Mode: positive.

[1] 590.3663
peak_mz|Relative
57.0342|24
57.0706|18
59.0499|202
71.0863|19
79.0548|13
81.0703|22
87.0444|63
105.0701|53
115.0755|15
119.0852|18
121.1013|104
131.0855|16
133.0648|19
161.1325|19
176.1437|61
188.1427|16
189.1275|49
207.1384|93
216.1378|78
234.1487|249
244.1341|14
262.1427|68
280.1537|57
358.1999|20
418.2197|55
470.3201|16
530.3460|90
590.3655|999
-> Candidate ion formulas, none certain: C26H57NO11P+, score 0.69; C31H53NNaO8+, score 0.25. If right, neutral C26H56NO11P, [M+H]+. If C26H57NO11P+: peaks explained: 530.3460 C24H53NO9P+, 418.2197 C16H37NO9P+, 358.1999 C14H33NO7P+, 280.1537 C15H22NO4+, 244.1341 C15H18NO2+, 234.1487 C14H20NO2+, 216.1378 C14H18NO+, 207.1384 C13H19O2+, 189.1275 C13H17O+, 188.1427 C13H18N+, 176.1437 C12H18N+, 161.1325 C12H17+, 133.0648 C9H9O+, 131.0855 C10H11+, 121.1013 C9H13+, 119.0852 C9H11+, 115.0755 C6H11O2+, 105.0701 C8H9+, 87.0444 C4H7O2+, 81.0703 C6H9+, 79.0548 C6H7+, 71.0863 C5H11+, 59.0499 C3H7O+, 57.0706 C4H9+, 57.0342 C3H5O+. Neutral losses: C2H4O2 to 530.3460. RT 8.1 min.

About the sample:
MS platform: Q Exactive Plus
Study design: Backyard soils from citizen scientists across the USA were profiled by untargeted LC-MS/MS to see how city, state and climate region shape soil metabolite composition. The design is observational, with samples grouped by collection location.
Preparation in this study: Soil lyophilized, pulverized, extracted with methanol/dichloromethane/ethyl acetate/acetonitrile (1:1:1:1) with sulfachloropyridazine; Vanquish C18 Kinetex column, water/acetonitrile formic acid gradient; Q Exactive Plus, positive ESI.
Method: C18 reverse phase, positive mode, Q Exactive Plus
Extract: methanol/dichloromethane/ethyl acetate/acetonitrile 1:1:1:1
State: OK
Setting: city: Norman
Material: backyard soil
Data set: Universtiy of Oklahoma USA soils 2019
Repository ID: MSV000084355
